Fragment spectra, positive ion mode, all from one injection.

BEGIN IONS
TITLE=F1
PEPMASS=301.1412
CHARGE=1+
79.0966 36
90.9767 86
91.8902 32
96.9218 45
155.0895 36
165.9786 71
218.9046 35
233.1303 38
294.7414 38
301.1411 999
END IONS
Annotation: Tentative composition C16H22NaO4+. A better scan would help confirm this. Observed at 5.7 min.

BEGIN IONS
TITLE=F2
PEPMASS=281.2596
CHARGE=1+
52.0541 39
53.9548 37
60.0448 79 C2H6NO+
69.0702 130 C5H9+
73.0399 197 C2H5N2O+
82.9450 136
90.9767 64
92.0447 50
95.0856 70 C7H11+
109.1013 117 C8H13+
113.0834 53
129.9070 51
221.2269 72 C16H29+ loss of CH4N2O
240.2681 61
281.2589 999 C17H33N2O+ (precursor)
END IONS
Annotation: Tentative composition C17H33N2O+. A better scan would help confirm this. Observed at 5.6 min.

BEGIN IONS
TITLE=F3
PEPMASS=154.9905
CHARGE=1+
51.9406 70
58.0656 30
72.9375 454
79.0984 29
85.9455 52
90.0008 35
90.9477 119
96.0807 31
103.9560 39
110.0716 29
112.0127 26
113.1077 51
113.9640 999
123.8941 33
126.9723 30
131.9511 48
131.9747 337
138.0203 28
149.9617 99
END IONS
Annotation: Reads as inorganic or metal-containing ion. Observed at 5.6 min.

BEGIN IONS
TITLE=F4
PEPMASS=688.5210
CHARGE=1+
55.9464 31
87.0441 69 C4H7O2+
89.0598 999 C4H9O2+
117.9132 41
131.0707 56 C6H11O3+
133.0863 701 C6H13O3+
177.1127 109 C8H17O4+
185.0490 44
245.2428 40
261.1791 41
279.7915 40
356.9719 43
371.4183 44
464.9892 45
END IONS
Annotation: C34H74NO12+; most likely C34H70O12 as [M+NH4]+. No structure assigned. Likely class: Organooxygen compounds. Observed at 5.8 min.
Chance of each structure for C34H70O12 [M+NH4]+: CCCCCCCCCCCCOCCOCCOCCOCCOCCOCCOCCOCCOCCOCCOCCO (36%); CCCCCCCCCCC(C)OCCOCCOCCOCCOCCOCCOCCOCCOCCOCCOCCO (in silico) (4%); other (60%)

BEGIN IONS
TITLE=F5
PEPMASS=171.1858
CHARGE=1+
72.0447 161
72.0812 90 C4H10N+ loss of C6H13N
83.0858 40 C6H11+ loss of C4H12N2
86.0965 71 C5H12N+ loss of C5H11N
88.9527 142
89.0711 200
100.1122 999 C6H14N+ loss of C4H9N
101.1156 66
107.9506 32
113.1073 41 C6H13N2+ loss of C4H10
120.0329 31
122.0196 31
128.1437 103 C8H18N+ loss of C2H5N
130.0616 54
130.9668 68
131.9302 48
142.1467 195
148.0276 52
148.9774 111
149.9407 107
150.0145 74
171.1858 85 C10H23N2+ (precursor)
END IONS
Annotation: C10H23N2+; most likely C10H22N2 as [M+H]+. No structure assigned. Observed at 5.9 min.

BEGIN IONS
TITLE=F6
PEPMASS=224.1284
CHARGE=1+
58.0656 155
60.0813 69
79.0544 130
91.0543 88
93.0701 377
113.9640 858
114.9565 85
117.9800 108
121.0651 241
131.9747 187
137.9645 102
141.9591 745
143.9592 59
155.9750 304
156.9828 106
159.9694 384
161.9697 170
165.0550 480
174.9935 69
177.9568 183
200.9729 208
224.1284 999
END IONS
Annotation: Ion formula C12H18NO3+; adduct and structure open. A better scan would help confirm this. Some main peaks are unassigned, so the spectrum may be mixed. Observed at 5.7 min.

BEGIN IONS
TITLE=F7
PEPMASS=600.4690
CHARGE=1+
87.0442 56 C4H7O2+
89.0598 999 C4H9O2+
90.0632 37
133.0863 649 C6H13O3+
134.0897 38
177.1125 152 C8H17O4+
221.1388 23
415.2531 109
END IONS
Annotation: Likely Polidocanol, CCCCCCCCCCCCOCCOCCOCCOCCOCCOCCOCCOCCOCCO or a close isomer (C30H62O10, [M+NH4]+). Likely class: Organooxygen compounds. Observed at 5.8 min.
Chance of each structure for C30H62O10 [M+NH4]+: Polidocanol, CCCCCCCCCCCCOCCOCCOCCOCCOCCOCCOCCOCCOCCO (85%); other (15%)

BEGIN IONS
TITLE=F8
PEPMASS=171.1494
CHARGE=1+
72.0447 248 C3H6NO+ loss of C6H13N
72.0811 109 C4H10N+ loss of C5H9NO
86.0965 48 C5H12N+ loss of C4H7NO
88.9527 162
89.0711 269 C3H9N2O+ loss of C6H10
89.9401 53
100.1122 999 C6H14N+ loss of C3H5NO
101.1157 41
111.0805 36
113.1075 116 C6H13N2+ loss of C3H6O
122.0193 54
128.1437 70 C8H18N+ loss of HNCO
130.0614 95
130.9668 153
131.9301 61
132.0041 53
142.1468 302
148.0277 57
148.9772 147
149.9407 151
150.0144 109
171.1494 377 C9H19N2O+ (precursor)
END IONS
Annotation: C9H19N2O+; most likely C9H18N2O as [M+H]+. No structure assigned. Observed at 5.6 min.

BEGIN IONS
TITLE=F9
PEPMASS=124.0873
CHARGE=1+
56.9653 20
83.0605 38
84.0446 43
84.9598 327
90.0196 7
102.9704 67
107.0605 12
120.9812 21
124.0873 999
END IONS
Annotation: Tentative composition C6H10N3+. This spectrum alone may not be enough to confirm it. Observed at 5.8 min.

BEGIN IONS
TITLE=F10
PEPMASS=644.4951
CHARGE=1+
71.9721 20
74.0578 20
87.0442 99 C4H7O2+
89.0598 999 C4H9O2+
90.0632 28
90.9768 24
131.0705 28
133.0863 559 C6H13O3+
134.0896 23
177.1124 108 C8H17O4+
326.0858 22
418.4272 27
459.2804 44 C20H43O11+
490.6857 23
548.1286 25
END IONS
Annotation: C32H70NO11+; most likely C32H66O11 as [M+NH4]+. No structure assigned. Likely class: Organooxygen compounds. Observed at 5.8 min.
Chance of each structure for C32H66O11 [M+NH4]+: CCCCCCCCCCCCOCCOCCOCCOCCOCCOCCOCCOCCOCCOCCO (37%); CC(C)CC(C)CC(CC(C)C)OCCOCCOCCOCCOCCOCCOCCOCCOCCOCCO (6%); CCCCCCCCCCC(C)OCCOCCOCCOCCOCCOCCOCCOCCOCCOCCO (in silico) (4%); other (53%)

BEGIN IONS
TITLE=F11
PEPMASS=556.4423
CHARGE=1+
87.0441 46 C4H7O2+
89.0598 999 C4H9O2+
90.0632 54
131.0706 24
133.0863 659 C6H13O3+
134.0896 49
177.1124 155 C8H17O4+
371.2278 167 C16H35O9+
372.2310 31
END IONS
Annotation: Likely Octaethylene glycol monododecyl ether, CCCCCCCCCCCCOCCOCCOCCOCCOCCOCCOCCOCCO or a close isomer (C28H58O9, [M+NH4]+). Likely class: Organooxygen compounds. Observed at 5.9 min.
Chance of each structure for C28H58O9 [M+NH4]+: Octaethylene glycol monododecyl ether, CCCCCCCCCCCCOCCOCCOCCOCCOCCOCCOCCOCCO (74%); other (26%)

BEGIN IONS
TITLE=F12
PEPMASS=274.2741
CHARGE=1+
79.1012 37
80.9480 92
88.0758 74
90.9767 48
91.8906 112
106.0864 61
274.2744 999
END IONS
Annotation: Ion formula C16H36NO2+; adduct and structure open. Observed at 5.7 min.

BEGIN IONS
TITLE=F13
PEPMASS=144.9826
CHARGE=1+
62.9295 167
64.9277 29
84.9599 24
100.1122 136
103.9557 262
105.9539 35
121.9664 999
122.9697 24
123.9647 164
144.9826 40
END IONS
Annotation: Reads as inorganic or metal-containing ion. Observed at 5.9 min.

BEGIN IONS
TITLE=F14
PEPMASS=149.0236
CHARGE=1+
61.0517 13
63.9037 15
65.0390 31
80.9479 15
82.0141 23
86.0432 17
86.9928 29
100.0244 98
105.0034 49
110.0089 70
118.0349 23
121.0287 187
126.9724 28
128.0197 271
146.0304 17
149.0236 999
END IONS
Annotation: Ion formula C8H5O3+; adduct and structure open. A better scan would help confirm this. Observed at 5.7 min.

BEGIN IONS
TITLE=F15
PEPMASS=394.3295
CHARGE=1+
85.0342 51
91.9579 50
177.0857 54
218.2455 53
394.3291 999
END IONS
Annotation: Ion formula C22H45NNaO3+; adduct and structure open. This ion alone may not settle the call. Observed at 5.6 min.
